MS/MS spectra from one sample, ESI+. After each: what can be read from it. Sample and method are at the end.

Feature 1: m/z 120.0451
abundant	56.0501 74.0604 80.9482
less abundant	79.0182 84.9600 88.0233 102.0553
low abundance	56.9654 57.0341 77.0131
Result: Small ions: 79.0182 C5H3O+, 56.0501 C3H6N+. No confident formula. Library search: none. Eluted at 0.2 min.

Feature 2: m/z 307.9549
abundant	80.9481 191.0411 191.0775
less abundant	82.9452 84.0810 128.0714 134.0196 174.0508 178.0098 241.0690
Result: Small ions: 84.0810 C5H10N+. No confident formula. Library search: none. Eluted at 0.2 min.

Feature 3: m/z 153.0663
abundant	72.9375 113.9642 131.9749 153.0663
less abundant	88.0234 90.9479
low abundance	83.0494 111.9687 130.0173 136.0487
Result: Best ion formula, uncertain: C7H9N2O2+. Much of the strong signal is not assigned to this ion. Eluted at 0.6 min.

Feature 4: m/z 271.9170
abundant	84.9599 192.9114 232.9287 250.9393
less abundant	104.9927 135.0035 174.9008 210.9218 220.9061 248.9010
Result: Reads as inorganic or metal-containing ion. Estimated probability 0.80. Eluted at 1.4 min.

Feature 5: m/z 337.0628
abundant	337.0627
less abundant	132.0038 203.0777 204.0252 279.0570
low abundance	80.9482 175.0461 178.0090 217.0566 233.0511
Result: Candidate ion formulas, none certain: C9H13N4O10+ (score 0.20, explains 80%). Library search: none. Eluted at 1.9 min.

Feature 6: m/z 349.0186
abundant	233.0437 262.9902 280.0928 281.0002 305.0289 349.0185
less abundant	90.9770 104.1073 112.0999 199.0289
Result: Losses from the precursor: CO2 to 305.0289. Small ions: 104.1073 C5H14NO+. No confident formula. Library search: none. Eluted at 2.0 min.

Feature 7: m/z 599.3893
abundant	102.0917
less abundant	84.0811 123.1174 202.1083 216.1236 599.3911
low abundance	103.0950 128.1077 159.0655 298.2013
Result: Small ions: 128.1077 C7H14NO+, 123.1174 C9H15+, 102.0917 C5H12NO+, 84.0811 C5H10N+. Candidate ion formulas, none certain: C31H55N2O9+ (score 0.14, explains 91%). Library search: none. Eluted at 2.1 min.

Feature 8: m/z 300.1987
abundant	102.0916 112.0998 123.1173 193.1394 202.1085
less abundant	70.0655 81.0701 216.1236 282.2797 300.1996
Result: Small ions: 123.1173 C9H15+, 81.0701 C6H9+, 70.0655 C4H8N+. No confident formula. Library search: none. Eluted at 2.2 min.

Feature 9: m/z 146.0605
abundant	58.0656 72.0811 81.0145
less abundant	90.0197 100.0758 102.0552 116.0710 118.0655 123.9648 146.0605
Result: Best ion formula, uncertain: C9H8NO+. Much of the strong signal is not assigned to this ion. Eluted at 3.1 min.

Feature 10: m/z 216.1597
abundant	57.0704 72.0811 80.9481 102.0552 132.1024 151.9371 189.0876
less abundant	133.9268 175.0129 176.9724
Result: Ion C11H22NO3+, likely [M+H]+ of C11H21NO3; structure open. Much of the strong signal is not assigned to this ion. Eluted at 3.1 min.

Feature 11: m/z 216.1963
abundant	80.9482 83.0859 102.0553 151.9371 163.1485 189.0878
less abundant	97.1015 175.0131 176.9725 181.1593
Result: Ion formula C12H26NO2+; adduct and structure open. Much of the strong signal is not assigned to this ion. Eluted at 3.4 min.

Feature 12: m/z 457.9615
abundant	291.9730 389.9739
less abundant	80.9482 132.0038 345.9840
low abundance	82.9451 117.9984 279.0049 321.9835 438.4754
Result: Reads as inorganic or metal-containing ion. Estimated probability 0.65. Eluted at 3.5 min.

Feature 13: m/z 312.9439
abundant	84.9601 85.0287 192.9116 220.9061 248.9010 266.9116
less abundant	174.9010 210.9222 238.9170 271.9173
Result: Reads as inorganic or metal-containing ion. Estimated probability 0.80. Eluted at 3.5 min.

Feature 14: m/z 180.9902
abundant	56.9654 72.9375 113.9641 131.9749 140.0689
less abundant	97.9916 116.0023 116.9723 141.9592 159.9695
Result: Reads as inorganic or metal-containing ion. Estimated probability 0.80. Eluted at 3.7 min.

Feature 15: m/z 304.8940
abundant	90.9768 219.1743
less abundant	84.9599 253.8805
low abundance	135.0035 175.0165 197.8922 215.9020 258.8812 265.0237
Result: No confident formula. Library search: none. Eluted at 4.0 min.

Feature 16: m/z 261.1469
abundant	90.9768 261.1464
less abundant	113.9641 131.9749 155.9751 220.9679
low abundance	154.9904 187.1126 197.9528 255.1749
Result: Ion formula C14H22NaO3+; adduct and structure open. This ion alone may not settle the call. Much of the strong signal is not assigned to this ion. Eluted at 4.1 min.

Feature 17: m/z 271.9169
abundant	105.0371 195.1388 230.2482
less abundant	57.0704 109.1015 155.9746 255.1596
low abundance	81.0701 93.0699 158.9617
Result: Small ions: 57.0704 C4H9+. No confident formula. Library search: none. Eluted at 4.3 min.

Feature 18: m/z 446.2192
abundant	119.0860 [C9H11+] 133.0653 [C9H9O+]
less abundant	69.0339 [C4H5O+] 129.0551 [C6H9O3+] 135.0810 [C9H11O+] 147.0656 [C6H11O4+]
low abundance	83.0493 [C5H7O+] 111.0443 [C6H7O2+] 120.0893 149.0601 [C9H9O2+]
Result: Best ion formula, uncertain: C24H32NO7+. This ion alone may not settle the call. Estimated probability 0.64. Eluted at 4.3 min.

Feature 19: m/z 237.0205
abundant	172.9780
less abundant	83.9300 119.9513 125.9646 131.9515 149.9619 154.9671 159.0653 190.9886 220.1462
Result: Reads as inorganic or metal-containing ion. Estimated probability 0.80. Eluted at 4.3 min.

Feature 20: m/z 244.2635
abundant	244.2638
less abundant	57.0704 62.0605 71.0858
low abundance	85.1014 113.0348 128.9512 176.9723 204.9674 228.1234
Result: Candidate ion formulas, none certain: C15H34NO+ (score 0.53, explains 49%). If right, neutral C15H33NO, [M+H]+. If C15H34NO+: fragment formulas: 85.1014 C6H13+, 71.0858 C5H11+, 62.0605 C2H8NO+, 57.0704 C4H9+. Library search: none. Eluted at 4.4 min.

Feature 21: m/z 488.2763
abundant	104.1072 [C5H14NO+]
less abundant	86.0967 [C5H12N+] 146.9823 [C2H5NaO4P+] 184.0743 429.2022 [C19H35NaO7P+ loss of C3H9N]
low abundance	95.0859 105.1107 283.2274 [C17H31O3+] 430.2044 488.2751 [C22H44NNaO7P+ precursor]
Result: Ion C22H44NNaO7P+, likely [M+Na]+ of C22H44NO7P; structure open. Likely class: Glycerophospholipids. Estimated probability 0.98. Eluted at 4.5 min.

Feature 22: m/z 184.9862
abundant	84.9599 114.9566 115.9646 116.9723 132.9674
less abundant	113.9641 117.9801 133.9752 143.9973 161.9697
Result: Reads as inorganic or metal-containing ion. Estimated probability 0.80. Eluted at 4.7 min.

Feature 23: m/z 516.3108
abundant	104.1073 [C5H14NO+] 184.0741 [C5H15NO4P+]
less abundant	86.0966 [C5H12N+] 125.0003 [C2H6O4P+]
low abundance	60.0813 [C3H10N+] 105.1107 146.9823 459.2497 498.2988 516.3101 [C26H47NO7P+ precursor]
Result: A weak lead: LPC 18:4, C26H46NO7P, [M+H]+. Estimated probability 0.70. Eluted at 4.7 min.

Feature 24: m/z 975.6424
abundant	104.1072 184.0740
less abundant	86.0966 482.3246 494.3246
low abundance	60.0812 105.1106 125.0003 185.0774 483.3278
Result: Small ions: 104.1072 C5H14NO+, 86.0966 C5H12N+. No confident formula. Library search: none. Eluted at 5.0 min.

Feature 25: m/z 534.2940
abundant	104.1072 [C5H14NO+] 184.0740 198.0898
less abundant	86.0966 [C5H12N+] 125.0003 185.0773
low abundance	60.0813 [C3H10N+] 100.1123 [C6H14N+] 105.1107 476.3148 [C24H47NO6P+ loss of H3KO]
Result: A weak lead: LPC 16:0, C24H50NO7P, [M+K]+. Estimated probability 0.51. Eluted at 5.0 min.

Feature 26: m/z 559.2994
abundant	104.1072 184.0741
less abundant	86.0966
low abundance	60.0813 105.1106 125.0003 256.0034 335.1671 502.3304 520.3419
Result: Small ions: 104.1072 C5H14NO+, 86.0966 C5H12N+, 60.0813 C3H10N+. No confident formula. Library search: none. Eluted at 5.0 min.

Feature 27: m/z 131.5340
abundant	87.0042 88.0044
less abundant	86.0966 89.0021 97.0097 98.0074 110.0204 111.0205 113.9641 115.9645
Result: No confident formula. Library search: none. Eluted at 5.2 min.

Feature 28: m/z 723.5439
abundant	86.0967 [C5H12N+] 184.0740
less abundant	146.9822 [C2H5NaO4P+] 185.0776 540.4776
low abundance	59.0497 [C3H7O+] 95.0857 [C7H11+] 186.0784 361.2745 542.4937
Result: Best ion formula, uncertain: C39H77N2NaO6P+. Estimated probability 0.75. Eluted at 6.1 min.

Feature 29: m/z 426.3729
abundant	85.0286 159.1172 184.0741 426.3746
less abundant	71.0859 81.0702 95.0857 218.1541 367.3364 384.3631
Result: Losses from the precursor: C2H2O to 384.3631. Small ions: 159.1172 C12H15+, 95.0857 C7H11+, 85.0286 C4H5O2+, 81.0702 C6H9+, 71.0859 C5H11+. No confident formula. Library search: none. Eluted at 6.3 min.

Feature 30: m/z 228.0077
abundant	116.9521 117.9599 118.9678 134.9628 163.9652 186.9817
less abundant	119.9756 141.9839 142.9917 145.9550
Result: Reads as inorganic or metal-containing ion. Estimated probability 0.80. Eluted at 6.6 min.

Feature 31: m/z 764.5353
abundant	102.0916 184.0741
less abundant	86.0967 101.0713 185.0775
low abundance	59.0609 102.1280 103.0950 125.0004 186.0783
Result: Small ions: 101.0713 C4H9N2O+, 86.0967 C5H12N+, 59.0609 C2H7N2+. No confident formula. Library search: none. Eluted at 7.6 min.

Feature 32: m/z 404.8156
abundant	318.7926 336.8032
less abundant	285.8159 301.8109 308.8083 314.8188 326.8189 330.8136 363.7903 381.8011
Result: Reads as inorganic or metal-containing ion. Estimated probability 0.80. Eluted at 8.1 min.

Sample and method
Species: Mus musculus
Instrument: Q Exactive
Preparation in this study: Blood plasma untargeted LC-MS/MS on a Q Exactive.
Time: 10 weeks
Material: blood plasma
Project: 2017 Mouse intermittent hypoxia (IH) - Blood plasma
